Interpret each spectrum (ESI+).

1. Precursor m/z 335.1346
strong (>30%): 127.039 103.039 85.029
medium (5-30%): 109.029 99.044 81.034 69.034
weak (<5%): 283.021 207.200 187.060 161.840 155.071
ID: Ion C14H23O9+, likely [M+H]+ of C14H22O9; structure open. Observed at 1.2 min.

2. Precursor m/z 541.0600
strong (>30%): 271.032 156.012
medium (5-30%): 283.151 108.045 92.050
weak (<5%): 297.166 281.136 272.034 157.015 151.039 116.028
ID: Possibly a dimer of the ion at 271.032. By mass alone: 108.045 C6H6NO+, 92.050 C6H6N+. Observed at 2.2 min.

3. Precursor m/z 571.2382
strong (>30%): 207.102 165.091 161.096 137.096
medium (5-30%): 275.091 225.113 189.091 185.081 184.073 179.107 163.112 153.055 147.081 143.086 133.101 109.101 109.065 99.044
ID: Ion C27H39O13+, likely [M+H]+ of C27H38O13; structure open. Likely class: Saccharolipids. Observed at 3.3 min.

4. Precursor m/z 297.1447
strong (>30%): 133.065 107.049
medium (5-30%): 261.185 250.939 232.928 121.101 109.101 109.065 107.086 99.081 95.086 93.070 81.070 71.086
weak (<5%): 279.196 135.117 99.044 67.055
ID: Tentative formulas, best first: C14H21N2O5+ (score 0.21, explains 81%). By mass alone: 109.101 C8H13+, 107.049 C7H7O+, 95.086 C7H11+, 93.070 C7H9+, 81.070 C6H9+. Observed at 4.2 min.

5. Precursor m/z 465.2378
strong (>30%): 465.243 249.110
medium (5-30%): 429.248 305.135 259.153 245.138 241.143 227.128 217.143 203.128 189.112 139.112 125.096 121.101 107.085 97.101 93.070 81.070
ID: By mass alone: 107.085 C8H11+, 97.101 C7H13+, 93.070 C7H9+, 81.070 C6H9+. Observed at 4.2 min.

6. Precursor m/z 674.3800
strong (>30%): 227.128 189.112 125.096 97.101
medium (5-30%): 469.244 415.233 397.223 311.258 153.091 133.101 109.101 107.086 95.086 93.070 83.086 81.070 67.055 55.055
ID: By mass alone: 107.086 C8H11+, 97.101 C7H13+, 95.086 C7H11+, 83.086 C6H11+, 81.070 C6H9+. Observed at 4.9 min.

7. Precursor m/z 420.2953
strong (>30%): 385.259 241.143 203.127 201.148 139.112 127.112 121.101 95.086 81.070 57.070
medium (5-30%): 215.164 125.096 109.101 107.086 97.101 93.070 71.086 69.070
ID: Tentative composition C21H42NO7+. Observed at 5.1 min.

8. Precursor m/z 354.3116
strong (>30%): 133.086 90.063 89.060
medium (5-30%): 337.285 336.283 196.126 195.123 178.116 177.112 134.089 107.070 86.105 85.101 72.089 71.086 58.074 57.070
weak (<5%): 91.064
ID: By mass alone: 107.070 C4H11O3+, 89.060 C4H9O2+, 85.101 C6H13+, 71.086 C5H11+, 57.070 C4H9+. Commonly read as 89.060 (polyethylene glycol unit), though other structures fit. Observed at 5.2 min.

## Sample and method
Source: Homo sapiens
MS platform: Q Exactive
Extract: ethanol-water (9:1)
Method: C18 positive ESI, Q Exactive
Material: nasal cavity
Clinical group: healthy
Dataset: Amerindians UrbanizationGradient
Repository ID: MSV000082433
